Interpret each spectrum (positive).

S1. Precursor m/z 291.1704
strong (>30%): 131.0733 [C9H9N+•] 146.0966 [C10H12N+] 174.0916 [C11H12NO+]
medium (5-30%): 56.9654 69.0341 [C4H5O+] 72.9375 91.0546 [C7H7+] 105.0698 [C8H9+] 112.0762 [C6H10NO+] 117.0574 [C8H7N+•] 130.0654 [C9H8N+] 144.0813 [C10H10N+] 206.1179 [C12H16NO2+] 259.1451 [C15H19N2O2+]
weak (<5%): 56.9428 65.0389 79.0545 [C6H7+] 90.9478 91.8821 103.0545 131.9747 132.0815 174.9159
Interpretation: C16H23N2O3+; most likely C16H22N2O3 as [M+H]+. No structure assigned. tR 456 s.

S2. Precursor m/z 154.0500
strong (>30%): 72.9379 112.0398 [C5H6NO2+]
medium (5-30%): 90.9484 94.0294 [C5H4NO+] 108.9587 113.9644 131.9744 140.0345 [C6H6NO3+]
weak (<5%): 53.0027 55.0548 67.0550 [C5H7+] 79.0544 81.0701 113.0429
Interpretation: Ion formula probably C7H8NO3+. This spectrum alone may not be enough to confirm it. tR 456 s.
Chance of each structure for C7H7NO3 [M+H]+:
methyl 3-hydroxypyridine-2-carboxylate, COC(=O)c1ncccc1O, p=0.07
methyl 5-hydroxypyridine-2-carboxylate, COC(=O)c1ccc(O)cn1, p=0.05
not listed, p=0.88

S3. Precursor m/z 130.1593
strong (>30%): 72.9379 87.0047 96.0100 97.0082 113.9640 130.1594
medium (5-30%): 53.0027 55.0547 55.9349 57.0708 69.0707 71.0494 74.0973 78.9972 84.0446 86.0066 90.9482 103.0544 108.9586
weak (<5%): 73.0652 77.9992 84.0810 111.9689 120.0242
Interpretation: Ion formula probably C8H20N+. This spectrum alone may not be enough to confirm it. Some main peaks are unassigned, so the spectrum may be mixed. tR 458 s.

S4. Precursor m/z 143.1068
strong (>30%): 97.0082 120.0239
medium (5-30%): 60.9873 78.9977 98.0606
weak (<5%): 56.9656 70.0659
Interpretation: Ion formula probably C8H15O2+. This spectrum alone may not be enough to confirm it. Some main peaks are unassigned, so the spectrum may be mixed. tR 460 s.

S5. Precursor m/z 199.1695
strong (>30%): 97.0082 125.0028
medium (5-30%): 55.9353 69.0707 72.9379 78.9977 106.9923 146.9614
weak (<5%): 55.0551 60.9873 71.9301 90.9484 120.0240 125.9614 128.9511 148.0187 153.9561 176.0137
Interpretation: Ion formula probably C12H23O2+. This spectrum alone may not be enough to confirm it. Some main peaks are unassigned, so the spectrum may be mixed. tR 461 s.

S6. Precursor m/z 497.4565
strong (>30%): 55.0551 [C4H7+] 57.0707 [C4H9+] 71.0863 [C5H11+]
medium (5-30%): 53.0028 [C3HO+] 59.0497 [C3H7O+] 83.0494 [C5H7O+] 85.1015 [C6H13+] 101.0599 [C5H9O2+] 129.0546 [C6H9O3+] 314.9032 462.3993
weak (<5%): 50.0075 65.0058 65.8823
Interpretation: Ion formula probably C31H61O4+. Class: Fatty Acyls. tR 461 s.

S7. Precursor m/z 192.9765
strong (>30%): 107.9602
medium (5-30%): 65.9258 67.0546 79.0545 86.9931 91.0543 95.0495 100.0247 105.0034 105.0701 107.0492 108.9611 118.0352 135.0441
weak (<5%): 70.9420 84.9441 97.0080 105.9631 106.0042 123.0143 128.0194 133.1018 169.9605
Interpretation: No formula scored well. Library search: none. tR 461 s.

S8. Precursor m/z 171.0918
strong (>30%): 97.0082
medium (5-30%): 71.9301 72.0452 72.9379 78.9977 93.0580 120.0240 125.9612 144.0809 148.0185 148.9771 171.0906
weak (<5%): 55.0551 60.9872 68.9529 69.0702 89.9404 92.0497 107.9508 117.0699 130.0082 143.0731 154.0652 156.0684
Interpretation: Reads as calcium adduct ion (CaC5H15N4+). tR 462 s.

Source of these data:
Mass spectrometer: Thermo-Fisher Q-Orbitrap MS/MS
Study design: Non-targeted UHPLC-Q-Exactive screening of pyrrolizidine alkaloids in Chinese medicinal plants. Runs are plant extracts.
Preparation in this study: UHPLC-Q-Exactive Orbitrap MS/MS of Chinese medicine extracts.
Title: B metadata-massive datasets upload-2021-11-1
